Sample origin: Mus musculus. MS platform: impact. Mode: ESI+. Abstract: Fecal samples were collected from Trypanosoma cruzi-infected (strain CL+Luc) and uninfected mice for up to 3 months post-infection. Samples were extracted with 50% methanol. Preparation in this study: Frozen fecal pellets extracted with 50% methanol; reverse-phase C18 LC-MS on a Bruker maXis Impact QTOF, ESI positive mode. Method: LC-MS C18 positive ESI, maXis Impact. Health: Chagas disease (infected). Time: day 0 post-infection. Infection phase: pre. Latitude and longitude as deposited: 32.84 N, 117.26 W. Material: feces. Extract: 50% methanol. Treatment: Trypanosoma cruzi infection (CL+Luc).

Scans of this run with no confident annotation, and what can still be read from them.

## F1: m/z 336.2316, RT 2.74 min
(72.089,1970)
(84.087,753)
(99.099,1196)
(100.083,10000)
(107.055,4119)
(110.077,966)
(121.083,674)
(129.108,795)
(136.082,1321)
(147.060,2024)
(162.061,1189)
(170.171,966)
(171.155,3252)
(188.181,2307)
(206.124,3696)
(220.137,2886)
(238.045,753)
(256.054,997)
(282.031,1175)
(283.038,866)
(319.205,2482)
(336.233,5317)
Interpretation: The ion is C18H30N3O3+. A better scan would help confirm this. Much of the strong signal is not assigned to this ion.

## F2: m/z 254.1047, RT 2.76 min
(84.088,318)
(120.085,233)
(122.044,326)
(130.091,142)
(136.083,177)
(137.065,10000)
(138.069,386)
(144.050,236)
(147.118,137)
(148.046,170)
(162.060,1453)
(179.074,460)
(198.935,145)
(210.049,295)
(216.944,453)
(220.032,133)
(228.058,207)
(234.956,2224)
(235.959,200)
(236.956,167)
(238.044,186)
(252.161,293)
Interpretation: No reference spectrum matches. Ranked ion formulas (unconfirmed): C9H20NO5S+ (score 0.09, explains 50%).

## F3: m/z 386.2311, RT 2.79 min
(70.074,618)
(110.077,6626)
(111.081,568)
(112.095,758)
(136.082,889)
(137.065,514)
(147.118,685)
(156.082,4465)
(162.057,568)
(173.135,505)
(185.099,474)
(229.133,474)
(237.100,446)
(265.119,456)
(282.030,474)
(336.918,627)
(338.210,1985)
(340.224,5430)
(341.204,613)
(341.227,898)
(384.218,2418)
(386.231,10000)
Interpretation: Best ion formula, uncertain: C18H32N3O6+. A better scan would help confirm this. Confidence 0.71.
Annotated peaks: 147.118 C11H15+; 156.082 C11H10N+; 162.057 C9H8NO2+; 173.135 C13H17+; 185.099 C13H13O+; 338.210 C17H28N3O4+ (CH4O2 lost); 340.224 C17H30N3O4+ (CH2O2 lost); 386.231 C18H32N3O6+ (precursor)

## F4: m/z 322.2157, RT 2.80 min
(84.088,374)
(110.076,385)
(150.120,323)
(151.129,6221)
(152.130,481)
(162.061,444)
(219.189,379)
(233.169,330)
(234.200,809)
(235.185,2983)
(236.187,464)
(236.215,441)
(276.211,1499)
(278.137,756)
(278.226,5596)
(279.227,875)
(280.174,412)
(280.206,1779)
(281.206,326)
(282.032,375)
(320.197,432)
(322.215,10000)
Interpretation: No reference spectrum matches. No formula scored well. Neutral losses: C2H2O to 280.206, CO2 to 278.226, CH2O2 to 276.211.

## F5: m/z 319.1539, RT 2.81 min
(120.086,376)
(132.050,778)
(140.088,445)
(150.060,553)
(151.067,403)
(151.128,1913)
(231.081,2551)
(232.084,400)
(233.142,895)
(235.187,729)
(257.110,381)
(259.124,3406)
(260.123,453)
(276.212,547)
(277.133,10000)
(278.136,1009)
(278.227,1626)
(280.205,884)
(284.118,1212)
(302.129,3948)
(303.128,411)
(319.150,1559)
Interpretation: Best ion formula, uncertain: C14H19N6O3+. A better scan would help confirm this. Confidence 0.71.
Annotated peaks: 233.142 C12H17N4O+ (C2H2N2O2 lost); 277.133 C13H17N4O3+ (CH2N2 lost); 284.118 C14H14N5O2+ (H2O + NH3 lost); 302.129 C14H16N5O3+ (NH3 lost); 319.150 C14H19N6O3+ (precursor)

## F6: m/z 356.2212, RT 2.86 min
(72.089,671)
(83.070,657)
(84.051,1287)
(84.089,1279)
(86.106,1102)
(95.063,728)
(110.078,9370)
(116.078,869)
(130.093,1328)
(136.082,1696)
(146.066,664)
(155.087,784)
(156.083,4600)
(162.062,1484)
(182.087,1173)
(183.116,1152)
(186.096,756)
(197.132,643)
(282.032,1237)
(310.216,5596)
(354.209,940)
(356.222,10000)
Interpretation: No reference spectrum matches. No formula scored well. Neutral losses: CH2O2 to 310.216. Low-mass fragments fit 155.087 C12H11+.

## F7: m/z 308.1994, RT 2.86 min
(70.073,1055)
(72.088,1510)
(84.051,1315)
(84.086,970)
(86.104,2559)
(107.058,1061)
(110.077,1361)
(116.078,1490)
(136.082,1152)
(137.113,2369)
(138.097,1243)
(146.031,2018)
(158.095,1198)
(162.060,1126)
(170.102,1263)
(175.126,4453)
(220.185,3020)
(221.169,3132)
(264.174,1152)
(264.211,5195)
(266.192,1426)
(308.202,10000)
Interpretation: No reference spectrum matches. No formula scored well. Neutral losses: CO2 to 264.211.

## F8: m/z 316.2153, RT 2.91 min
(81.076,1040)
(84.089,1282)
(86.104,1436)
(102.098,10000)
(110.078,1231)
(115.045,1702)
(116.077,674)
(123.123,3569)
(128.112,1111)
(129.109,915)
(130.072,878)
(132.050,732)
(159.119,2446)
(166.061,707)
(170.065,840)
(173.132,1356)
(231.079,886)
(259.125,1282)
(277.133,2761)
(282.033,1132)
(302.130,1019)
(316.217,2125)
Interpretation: Best ion formula, uncertain: C16H30NO5+. A better scan would help confirm this. Much of the strong signal is not assigned to this ion.

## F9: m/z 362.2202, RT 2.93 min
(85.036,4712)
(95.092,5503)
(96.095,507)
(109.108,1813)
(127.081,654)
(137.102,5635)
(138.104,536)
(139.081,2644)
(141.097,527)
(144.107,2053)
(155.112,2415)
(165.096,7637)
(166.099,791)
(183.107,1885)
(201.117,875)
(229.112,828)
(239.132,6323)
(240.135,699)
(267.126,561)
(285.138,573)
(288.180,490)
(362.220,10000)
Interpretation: Best ion formula, uncertain: C17H32NO7+. Much of the strong signal is not assigned to this ion.

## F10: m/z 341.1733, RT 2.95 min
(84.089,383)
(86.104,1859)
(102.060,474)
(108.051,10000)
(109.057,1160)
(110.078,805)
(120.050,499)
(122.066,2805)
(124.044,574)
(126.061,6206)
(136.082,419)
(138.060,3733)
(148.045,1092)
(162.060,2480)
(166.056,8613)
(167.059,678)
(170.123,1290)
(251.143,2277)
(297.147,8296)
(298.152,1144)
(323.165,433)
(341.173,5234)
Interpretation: Likely metal adduct ion. Confidence 0.56.

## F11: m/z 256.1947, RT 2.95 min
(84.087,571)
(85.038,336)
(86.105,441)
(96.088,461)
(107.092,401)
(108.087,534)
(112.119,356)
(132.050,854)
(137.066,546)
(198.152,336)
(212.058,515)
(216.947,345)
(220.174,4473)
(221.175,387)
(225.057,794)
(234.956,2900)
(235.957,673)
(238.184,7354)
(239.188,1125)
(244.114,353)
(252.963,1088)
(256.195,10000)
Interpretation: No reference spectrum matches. No formula scored well. Neutral losses: H2O to 238.184, 2 H2O to 220.174.

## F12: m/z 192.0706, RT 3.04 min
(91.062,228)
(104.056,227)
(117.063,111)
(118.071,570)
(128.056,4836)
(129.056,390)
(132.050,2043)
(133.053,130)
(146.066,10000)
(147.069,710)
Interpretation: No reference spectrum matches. No formula scored well. Neutral losses: CH2O2 to 146.066, C2H4O2 to 132.050, CH2O2 + H2O to 128.056.

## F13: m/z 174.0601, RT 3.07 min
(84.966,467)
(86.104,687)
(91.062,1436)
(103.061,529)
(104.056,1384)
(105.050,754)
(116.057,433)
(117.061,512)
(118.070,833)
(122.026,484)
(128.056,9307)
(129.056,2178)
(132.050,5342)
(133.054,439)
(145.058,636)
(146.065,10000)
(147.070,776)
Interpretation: Best ion formula, uncertain: C7H12NO2S+. This ion alone may not settle the call.

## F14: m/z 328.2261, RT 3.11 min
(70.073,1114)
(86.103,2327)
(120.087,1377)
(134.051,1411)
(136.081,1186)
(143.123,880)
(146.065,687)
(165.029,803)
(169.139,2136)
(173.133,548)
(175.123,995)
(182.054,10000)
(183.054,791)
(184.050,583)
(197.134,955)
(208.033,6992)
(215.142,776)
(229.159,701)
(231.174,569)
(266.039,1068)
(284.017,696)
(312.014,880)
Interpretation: Best ion formula, uncertain: C16H30N3O4+. Much of the strong signal is not assigned to this ion.

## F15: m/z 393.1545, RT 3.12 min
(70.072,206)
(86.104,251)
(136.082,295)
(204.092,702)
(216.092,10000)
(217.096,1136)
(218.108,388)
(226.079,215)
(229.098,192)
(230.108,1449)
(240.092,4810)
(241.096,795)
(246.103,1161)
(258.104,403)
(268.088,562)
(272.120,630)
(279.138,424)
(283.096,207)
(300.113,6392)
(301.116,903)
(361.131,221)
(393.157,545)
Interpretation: Tentatively COC(=O)NC(C(=O)OC)C(O)Cc1c(C)nc2n(C)c3nc[nH]c3c(=O)n12 (C16H20N6O6, [M+H]+). Likely class: Carboxylic acids and derivatives. Confidence 0.66.
Annotated peaks: 300.113 C14H14N5O3+ (C2H7NO3 lost); 393.157 C16H21N6O6+ (precursor)
Ranked candidates for C16H20N6O6 [M+H]+: COC(=O)NC(C(=O)OC)C(O)Cc1c(C)nc2n(C)c3nc[nH]c3c(=O)n12: 66%; COC(=O)NC(CC(O)c1c(C)nc2n(C)c3nc[nH]c3c(=O)n12)C(=O)OC (in silico): 3%; not listed: 31%

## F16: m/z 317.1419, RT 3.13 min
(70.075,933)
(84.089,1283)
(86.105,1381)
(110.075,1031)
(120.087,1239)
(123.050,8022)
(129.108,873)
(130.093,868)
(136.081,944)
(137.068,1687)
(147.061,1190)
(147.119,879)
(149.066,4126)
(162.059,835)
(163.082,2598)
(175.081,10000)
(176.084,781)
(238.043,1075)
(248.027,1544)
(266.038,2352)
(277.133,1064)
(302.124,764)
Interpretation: Best ion formula, uncertain: C18H21O5+. A better scan would help confirm this. Much of the strong signal is not assigned to this ion.

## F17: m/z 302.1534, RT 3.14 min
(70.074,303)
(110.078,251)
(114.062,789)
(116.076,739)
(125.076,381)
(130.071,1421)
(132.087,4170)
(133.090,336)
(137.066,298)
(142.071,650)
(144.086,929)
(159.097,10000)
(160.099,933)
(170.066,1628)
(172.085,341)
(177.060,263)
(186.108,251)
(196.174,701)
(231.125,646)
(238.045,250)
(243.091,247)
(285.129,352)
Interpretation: Best ion formula, uncertain: C16H20N3O3+. A better scan would help confirm this. Much of the strong signal is not assigned to this ion.

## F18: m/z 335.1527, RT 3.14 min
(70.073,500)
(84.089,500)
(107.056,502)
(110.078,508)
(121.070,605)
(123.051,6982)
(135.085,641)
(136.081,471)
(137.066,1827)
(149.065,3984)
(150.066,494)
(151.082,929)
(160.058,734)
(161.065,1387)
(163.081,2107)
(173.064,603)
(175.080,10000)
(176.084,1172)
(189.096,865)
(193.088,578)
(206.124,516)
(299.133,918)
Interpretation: C18H23O6+; most likely C18H22O6 as [M+H]+. No structure assigned. Much of the strong signal is not assigned to this ion.

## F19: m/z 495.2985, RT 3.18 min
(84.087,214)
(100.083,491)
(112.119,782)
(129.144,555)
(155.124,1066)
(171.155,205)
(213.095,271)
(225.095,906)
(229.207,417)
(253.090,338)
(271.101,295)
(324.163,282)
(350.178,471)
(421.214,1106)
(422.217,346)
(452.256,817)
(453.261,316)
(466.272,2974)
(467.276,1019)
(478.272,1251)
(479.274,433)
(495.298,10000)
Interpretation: C28H39N4O4+; most likely C28H38N4O4 as [M+H]+. No structure assigned. Confidence 0.77.
Annotated peaks: 324.163 C20H22NO3+; 350.178 C22H24NO3+; 421.214 C25H29N2O4+ (C3H10N2 lost); 452.256 C26H34N3O4+ (C2H5N lost); 466.272 C27H36N3O4+ (CH3N lost); 478.272 C28H36N3O4+ (NH3 lost); 495.298 C28H39N4O4+ (precursor)
Ranked candidates for C28H38N4O4 [M+H]+: O=C1CC2NCCCNCCCCN(CCCN1)C(=O)CCc1ccc(O)c(c1)Oc1ccc2cc1 (in silico): 17%; not listed: 83%

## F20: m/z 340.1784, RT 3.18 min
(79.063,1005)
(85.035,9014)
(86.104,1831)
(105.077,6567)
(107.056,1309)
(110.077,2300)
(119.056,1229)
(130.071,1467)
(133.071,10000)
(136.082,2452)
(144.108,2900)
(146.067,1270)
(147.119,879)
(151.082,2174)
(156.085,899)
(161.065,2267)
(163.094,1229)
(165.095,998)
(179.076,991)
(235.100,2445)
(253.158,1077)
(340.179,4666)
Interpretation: Best ion formula, uncertain: C17H26NO6+. A better scan would help confirm this.

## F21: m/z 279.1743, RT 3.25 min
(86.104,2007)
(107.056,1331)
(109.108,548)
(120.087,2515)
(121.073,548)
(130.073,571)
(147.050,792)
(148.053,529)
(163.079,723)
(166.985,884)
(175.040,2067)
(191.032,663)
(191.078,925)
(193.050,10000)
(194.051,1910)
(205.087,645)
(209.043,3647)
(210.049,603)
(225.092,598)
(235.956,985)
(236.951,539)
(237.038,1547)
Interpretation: Best ion formula, uncertain: C15H23N2O3+. A better scan would help confirm this. Much of the strong signal is not assigned to this ion.

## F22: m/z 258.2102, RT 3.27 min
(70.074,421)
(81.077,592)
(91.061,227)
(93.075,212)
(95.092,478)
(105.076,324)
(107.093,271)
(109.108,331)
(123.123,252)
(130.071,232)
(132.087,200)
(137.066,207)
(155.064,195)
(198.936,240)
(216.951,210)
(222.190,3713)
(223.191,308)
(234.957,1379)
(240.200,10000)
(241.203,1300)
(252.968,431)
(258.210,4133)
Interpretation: Best ion formula, uncertain: C14H28NO3+. A better scan would help confirm this.
